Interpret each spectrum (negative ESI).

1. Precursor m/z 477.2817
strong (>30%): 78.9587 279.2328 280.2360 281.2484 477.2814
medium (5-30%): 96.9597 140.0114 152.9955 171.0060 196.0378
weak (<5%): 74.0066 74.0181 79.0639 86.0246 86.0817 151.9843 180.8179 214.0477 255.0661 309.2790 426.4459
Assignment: Composition C23H43NO7P-; not identified further. What was isolated is the M+1 isotope of that ion. Confidence 0.98. tR 11.0 min. Energy setting: 35.

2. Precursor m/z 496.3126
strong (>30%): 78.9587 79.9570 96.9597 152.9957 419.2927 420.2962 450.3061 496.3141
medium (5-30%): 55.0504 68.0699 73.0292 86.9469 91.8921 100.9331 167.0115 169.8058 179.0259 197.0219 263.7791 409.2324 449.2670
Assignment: Neutral losses: CH2O2 to 450.3061. Ion formula probably C24H48O8P-. What was isolated is the M+1 isotope of that ion. tR 11.1 min. Energy setting: 35.

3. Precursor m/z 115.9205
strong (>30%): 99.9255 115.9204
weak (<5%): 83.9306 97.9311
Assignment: Likely inorganic or metal-containing ion. This scan alone may not settle the call. Confidence 0.78. tR 11.0 min. Energy setting: 35.

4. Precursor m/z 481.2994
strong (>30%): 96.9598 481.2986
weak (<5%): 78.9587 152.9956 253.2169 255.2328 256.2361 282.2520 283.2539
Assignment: Main product ions: 255.2328 C16H31O2-, 253.2169 C16H29O2-, 96.9598 HO4S-. [M-H]- of C27H46O5S; a weak lead is larsucosterol, CC(CCCC(C)(C)O)C1CCC2C3CC=C4CC(OS(=O)(=O)O)CCC4(C)C3CCC12C or something close to it. Confidence 0.53. tR 11.1 min. Energy setting: 35.
Structure candidates for C27H46O5S [M-H]-, most likely first: larsucosterol, CC(CCCC(C)(C)O)C1CCC2C3CC=C4CC(OS(=O)(=O)O)CCC4(C)C3CCC12C, p=0.30; hydroxycholesterol 3-sulfate, CC(C)C(O)CCC(C)C1CCC2C3CC=C4CC(OS(=O)(=O)O)CCC4(C)C3CCC12C, p=0.06; CC(C)CCCC(C)C1CCC2C3CC4OC45CC(OS(=O)(=O)O)CCC5(C)C3CCC12C, p=0.05; hydroxycholesterol 24-sulfate, CC(C)C(CCC(C)C1CCC2C3CC=C4CC(O)CCC4(C)C3CCC12C)OS(=O)(=O)O, p=0.05; something else, p=0.54

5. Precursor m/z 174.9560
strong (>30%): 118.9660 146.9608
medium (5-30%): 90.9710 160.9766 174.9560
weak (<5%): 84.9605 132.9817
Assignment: Likely calcium adduct ion: CaC3H3O6-. Confidence 0.89. tR 11.1 min. Energy setting: 35.

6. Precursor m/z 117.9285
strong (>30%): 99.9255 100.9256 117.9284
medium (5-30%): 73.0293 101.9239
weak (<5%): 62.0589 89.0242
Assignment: Likely inorganic or metal-containing ion. Confidence 0.80. tR 11.1 min. Energy setting: 35.

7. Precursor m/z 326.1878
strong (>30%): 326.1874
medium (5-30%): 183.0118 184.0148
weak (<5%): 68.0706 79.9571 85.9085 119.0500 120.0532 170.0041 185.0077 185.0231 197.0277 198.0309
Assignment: [M-H]- of C18H30O3S; a weak lead is 4-dodecan-6-ylbenzenesulfonic acid, CCCCCCC(CCCCC)c1ccc(S(=O)(=O)O)cc1 or something close to it. Likely class: Benzene and substituted derivatives. What was isolated is the M+1 isotope of that ion. Confidence 0.51. tR 11.1 min. Energy setting: 35.

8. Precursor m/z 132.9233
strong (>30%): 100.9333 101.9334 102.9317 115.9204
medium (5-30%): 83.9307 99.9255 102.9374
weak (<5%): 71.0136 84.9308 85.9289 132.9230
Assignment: Likely inorganic or metal-containing ion. Confidence 0.80. tR 11.1 min. Energy setting: 35.

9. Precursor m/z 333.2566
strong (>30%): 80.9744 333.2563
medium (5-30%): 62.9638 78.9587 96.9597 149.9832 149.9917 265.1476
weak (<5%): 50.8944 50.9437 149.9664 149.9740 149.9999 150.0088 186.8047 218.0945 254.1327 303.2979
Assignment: Tentative formulas, best first: C18H38O3P- (37% of fragment height). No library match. tR 11.1 min. Energy setting: 35.

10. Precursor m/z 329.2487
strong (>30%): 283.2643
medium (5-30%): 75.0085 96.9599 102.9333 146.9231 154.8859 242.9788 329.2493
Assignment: Ion formula probably C22H33O2-. This scan alone may not settle the call. Much of the strong signal is not assigned to this ion. tR 11.0 min. Energy setting: 35.

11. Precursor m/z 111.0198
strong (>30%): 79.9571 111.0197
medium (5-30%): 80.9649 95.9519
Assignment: Likely inorganic or metal-containing ion. Confidence 0.80. The spectrum may be mixed. tR 11.1 min. Energy setting: 35.

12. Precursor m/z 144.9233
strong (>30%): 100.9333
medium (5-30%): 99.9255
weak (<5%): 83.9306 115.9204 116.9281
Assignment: Likely inorganic or metal-containing ion. Confidence 0.80. tR 11.1 min. Energy setting: 35.

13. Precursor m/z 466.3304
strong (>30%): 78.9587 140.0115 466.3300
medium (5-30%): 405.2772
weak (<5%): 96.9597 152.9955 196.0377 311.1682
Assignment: Tentatively the lipid LPE O-18:0 (C23H50NO6P, [M-H]-). Confidence 0.67. tR 11.0 min. Energy setting: 35.

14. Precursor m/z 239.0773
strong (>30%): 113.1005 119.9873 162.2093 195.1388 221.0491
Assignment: Ion formula probably C8H15O8-. Much of the strong signal is not assigned to this ion. tR 11.0 min. Energy setting: 35.

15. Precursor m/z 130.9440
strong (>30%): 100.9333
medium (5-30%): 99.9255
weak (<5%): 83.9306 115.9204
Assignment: Likely inorganic or metal-containing ion. Confidence 0.80. tR 11.1 min. Energy setting: 35.

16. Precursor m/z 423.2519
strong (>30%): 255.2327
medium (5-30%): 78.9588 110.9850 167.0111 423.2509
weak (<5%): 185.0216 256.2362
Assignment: [M-H]- of C20H41O7P; a weak lead is CCCCCCCCCCCCCCCC(=O)OCC(O)COP(=O)(O)OC or something close to it. Confidence 0.56. tR 11.1 min. Energy setting: 35.
Structure candidates for C20H41O7P [M-H]-, most likely first: CCCCCCCCCCCCCCCC(=O)OCC(O)COP(=O)(O)OC, p=0.56; CCCCCCCCCCCCCCCC(=O)OC(CO)COP(=O)(O)OC (in silico), p=0.04; (2-methoxy-3-phosphonooxypropyl) hexadecanoate, CCCCCCCCCCCCCCCC(=O)OCC(COP(=O)(O)O)OC, p=0.04; something else, p=0.36

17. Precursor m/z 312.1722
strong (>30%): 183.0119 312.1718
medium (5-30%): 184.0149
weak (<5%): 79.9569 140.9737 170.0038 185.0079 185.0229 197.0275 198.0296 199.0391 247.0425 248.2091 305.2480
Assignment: Likely formula C17H28O3S ([M-H]-, ion C17H27O3S-). Likely class: Benzene and substituted derivatives. What was isolated is the M+1 isotope of that ion. Confidence 0.93. tR 11.0 min. Energy setting: 35.

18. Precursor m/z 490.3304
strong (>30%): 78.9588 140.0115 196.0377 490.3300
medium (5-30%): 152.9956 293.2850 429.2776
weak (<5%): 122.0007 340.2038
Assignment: Tentatively the lipid LPE O-20:2 (C25H50NO6P, [M-H]-). Confidence 0.70. tR 11.1 min. Energy setting: 35.

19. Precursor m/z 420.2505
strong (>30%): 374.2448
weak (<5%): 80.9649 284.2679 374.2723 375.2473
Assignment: Neutral losses: CH2O2 to 374.2448. Ion formula probably C22H34N3O5-. Confidence 0.56. tR 11.1 min. Energy setting: 35.

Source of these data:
Organism: Homo sapiens
MS platform: Thermo Fusion Tribrid Orbitrap
Clinical group: ulcerative colitis
Material: colon biopsy
Treatment: before FMT-AID
Sample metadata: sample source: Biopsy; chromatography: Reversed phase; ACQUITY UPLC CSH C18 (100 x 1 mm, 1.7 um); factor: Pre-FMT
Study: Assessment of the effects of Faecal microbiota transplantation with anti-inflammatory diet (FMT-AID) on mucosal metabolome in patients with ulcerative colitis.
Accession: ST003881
